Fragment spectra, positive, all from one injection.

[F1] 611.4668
117.088(23)
149.133(22)
179.138(15)
185.138(14)
205.194(94) = C15H25+
211.143(14)
221.114(16)
227.050(16)
255.214(25)
285.218(15)
286.226(29)
327.274(18)
405.351(22)
406.361(17)
407.368(33)
413.352(16)
423.360(1000) = C30H47O+ (loss of C9H16O4)
424.364(328)
425.369(110)
426.375(21)
609.508(31)
611.467(24) = precursor
ID: Likely formula C39H62O5 ([M+H]+, ion C39H63O5+). Estimated probability 0.86. It comes off at 6.2 min.

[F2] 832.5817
99.076(275)
115.071(257)
117.087(364)
157.101(261) = C12H13+
157.119(254)
175.131(418) = C9H19O3+
186.124(542)
215.144(479)
233.175(243) = C12H25O4+
244.165(573)
273.186(589) = C18H25O2+
302.206(324)
331.228(308)
389.255(301)
447.292(349)
505.339(334) = C30H50O4P+
563.374(331) = C29H56O8P+
621.414(298)
679.456(240)
829.556(1000)
830.059(842)
830.560(315)
ID: Ion formula probably C48H83NO8P+. This scan alone may not settle the call. Estimated probability 0.73. It comes off at 6.5 min.

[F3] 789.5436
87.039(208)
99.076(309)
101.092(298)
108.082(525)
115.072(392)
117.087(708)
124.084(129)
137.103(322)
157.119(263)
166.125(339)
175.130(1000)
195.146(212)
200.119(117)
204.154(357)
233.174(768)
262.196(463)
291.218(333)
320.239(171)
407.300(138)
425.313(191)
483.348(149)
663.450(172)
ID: Ion formula probably C46H78O8P+. This ion alone may not settle the call. Much of the strong signal is not assigned to this ion. It comes off at 6.4 min.

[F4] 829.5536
99.076(333)
115.070(317)
117.087(572)
157.098(268)
157.120(380) = C9H17O2+
175.129(362)
186.122(634)
215.144(486) = C15H19O+
233.171(282)
244.165(505)
273.186(498) = C18H25O2+
389.247(336)
447.295(468) = C22H49KO4P+
505.339(480)
563.380(442)
621.427(514)
622.424(242)
679.460(466)
680.463(235)
737.507(410)
795.551(281)
829.557(1000) = precursor
ID: Ion formula probably C47H83KO7P+. This ion alone may not settle the call. Estimated probability 0.57. It comes off at 6.5 min.

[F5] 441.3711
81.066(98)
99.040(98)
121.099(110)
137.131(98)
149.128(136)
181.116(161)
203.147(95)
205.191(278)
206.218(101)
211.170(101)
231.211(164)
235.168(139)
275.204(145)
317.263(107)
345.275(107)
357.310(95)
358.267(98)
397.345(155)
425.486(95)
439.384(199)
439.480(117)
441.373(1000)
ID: Composition C30H49O2+; not identified further. This scan alone may not settle the call. It comes off at 6.0 min.

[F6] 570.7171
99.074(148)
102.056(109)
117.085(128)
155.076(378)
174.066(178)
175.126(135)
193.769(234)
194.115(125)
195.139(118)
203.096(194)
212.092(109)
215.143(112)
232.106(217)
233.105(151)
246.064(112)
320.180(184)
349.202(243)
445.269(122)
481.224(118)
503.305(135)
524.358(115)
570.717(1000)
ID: By mass alone: 102.056 C4H8NO2+. It comes off at 6.6 min.

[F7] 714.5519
227.120(65)
250.254(119) = C17H32N+
262.253(1000) = C18H32N+
263.251(269)
280.263(62) = C18H34NO+
291.216(85) = C15H31O5+
442.325(62)
505.469(67)
516.473(451) = C34H62NO2+ (loss of C6H14O7)
517.481(303) = C31H65O5+ (loss of C9H11NO4)
518.493(160) = C34H64NO2+ (loss of C6H12O7)
519.505(82)
534.487(691) = C34H64NO3+ (loss of C6H12O6)
534.555(64) = C36H72NO+ (loss of C4H4O8)
535.496(285)
696.538(677) = C40H74NO8+ (loss of H2O)
697.551(203)
698.549(128)
711.177(101)
711.462(96)
712.153(76)
712.542(76)
ID: A weak lead: HexCer 34:2;O3, C40H75NO9, [M+H]+. Estimated probability 0.58. It comes off at 6.1 min.

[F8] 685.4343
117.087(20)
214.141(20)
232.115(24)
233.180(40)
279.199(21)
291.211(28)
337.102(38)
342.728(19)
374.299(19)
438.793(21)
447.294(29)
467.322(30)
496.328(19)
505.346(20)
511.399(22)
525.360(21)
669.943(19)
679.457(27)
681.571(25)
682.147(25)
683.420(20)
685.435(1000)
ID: Composition C42H63NaO4P+; not identified further. This ion alone may not settle the call. It comes off at 6.4 min.

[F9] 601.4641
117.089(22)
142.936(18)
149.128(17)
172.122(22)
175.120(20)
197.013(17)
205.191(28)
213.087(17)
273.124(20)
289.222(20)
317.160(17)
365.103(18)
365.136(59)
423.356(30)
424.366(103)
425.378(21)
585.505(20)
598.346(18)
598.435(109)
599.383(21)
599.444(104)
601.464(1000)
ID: Composition C32H66NaO8+; not identified further. This ion alone may not settle the call. It comes off at 6.1 min.

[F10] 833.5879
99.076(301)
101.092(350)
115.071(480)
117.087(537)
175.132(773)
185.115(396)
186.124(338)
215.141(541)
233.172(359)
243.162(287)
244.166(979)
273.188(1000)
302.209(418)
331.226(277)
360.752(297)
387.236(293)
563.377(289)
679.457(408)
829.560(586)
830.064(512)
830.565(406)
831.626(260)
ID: Ion formula probably C48H83NO8P+. The selected precursor is its M+1 isotope peak. It comes off at 6.5 min.

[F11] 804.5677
99.077(439)
115.071(362)
117.087(869)
157.118(739)
175.132(1000) = C9H19O3+
185.113(435)
186.122(974) = C8H16N3O2+
215.143(529) = C15H19O+
233.172(574) = C12H25O4+
243.156(465)
244.164(949) = C11H22N3O3+
273.186(672) = C18H25O2+
302.208(362)
302.711(375)
331.229(405)
389.254(430)
447.298(664)
505.336(527) = C25H50N2O6P+
563.375(375) = C28H56N2O7P+
621.421(407) = C36H62O6P+ (loss of C9H17N3O)
679.461(334) = C39H68O7P+ (loss of C6H11N3)
801.035(394)
ID: Ion formula probably C45H79N3O7P+. This ion alone may not settle the call. Estimated probability 0.55. It comes off at 6.3 min.

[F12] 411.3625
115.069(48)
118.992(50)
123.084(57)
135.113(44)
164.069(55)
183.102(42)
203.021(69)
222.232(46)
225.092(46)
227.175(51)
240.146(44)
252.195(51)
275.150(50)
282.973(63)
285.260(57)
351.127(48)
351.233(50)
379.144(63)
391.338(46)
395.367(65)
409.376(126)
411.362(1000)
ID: Ion formula probably C29H47O+. This scan alone may not settle the call. It comes off at 6.6 min.

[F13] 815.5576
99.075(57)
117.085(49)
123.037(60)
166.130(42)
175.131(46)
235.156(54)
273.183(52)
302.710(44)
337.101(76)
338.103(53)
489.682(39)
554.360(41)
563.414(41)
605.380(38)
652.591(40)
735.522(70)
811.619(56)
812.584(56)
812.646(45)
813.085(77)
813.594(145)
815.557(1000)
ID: Composition C46H81NaO8P+; not identified further. This ion alone may not settle the call. It comes off at 6.3 min.

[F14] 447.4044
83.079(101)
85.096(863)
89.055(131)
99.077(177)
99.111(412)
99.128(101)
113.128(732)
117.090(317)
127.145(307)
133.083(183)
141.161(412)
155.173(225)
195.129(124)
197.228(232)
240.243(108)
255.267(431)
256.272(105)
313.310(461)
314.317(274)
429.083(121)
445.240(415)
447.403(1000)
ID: Likely formula C26H54O5 ([M+H]+, ion C26H55O5+). Much of the strong signal is not assigned to this ion. It comes off at 6.1 min.

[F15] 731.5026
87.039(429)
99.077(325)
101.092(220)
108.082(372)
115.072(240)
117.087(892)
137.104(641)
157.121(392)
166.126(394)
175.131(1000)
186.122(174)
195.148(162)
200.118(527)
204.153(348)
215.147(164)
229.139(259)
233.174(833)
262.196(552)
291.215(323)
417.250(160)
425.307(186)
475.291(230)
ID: Ion formula probably C41H73NaO7P+. This ion alone may not settle the call. It comes off at 6.1 min.

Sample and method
Species: Homo sapiens
Acquired on: maXis
Material: skin
Clinical group: healthy
Title: DrugMetabolism
